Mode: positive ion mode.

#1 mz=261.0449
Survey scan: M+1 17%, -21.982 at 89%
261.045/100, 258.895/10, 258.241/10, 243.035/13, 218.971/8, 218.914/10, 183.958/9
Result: Likely inorganic or metal-containing ion. Estimated probability 0.65. Eluted at 8.7 min. Collision energy 35.

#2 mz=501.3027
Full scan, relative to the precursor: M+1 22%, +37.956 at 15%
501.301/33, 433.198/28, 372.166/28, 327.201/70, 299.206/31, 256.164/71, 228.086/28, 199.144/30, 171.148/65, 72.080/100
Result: Formula: undetermined. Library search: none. Eluted at 8.8 min. Collision energy 35.

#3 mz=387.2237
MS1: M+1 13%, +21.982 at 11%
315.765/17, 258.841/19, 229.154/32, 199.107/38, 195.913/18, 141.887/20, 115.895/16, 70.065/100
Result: Ion C17H31N4O6+, likely [M+H]+ of C17H30N4O6; structure open. This scan alone may not settle the call. Estimated probability 0.90. Eluted at 8.8 min. Collision energy 35.
Assigned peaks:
229.154 C11H21N2O3+
199.107 C9H15N2O3+
70.065 C4H8N+

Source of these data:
Organism or sample type: Homo sapiens
Instrument: Obitrap ID-X Tribrid
Sample: clinical group: deceased body donor; method: HILIC, positive ESI, metabolomics; material: tibial bone; decomposition stage: Skeletonised; time: 790 days post-mortem
Data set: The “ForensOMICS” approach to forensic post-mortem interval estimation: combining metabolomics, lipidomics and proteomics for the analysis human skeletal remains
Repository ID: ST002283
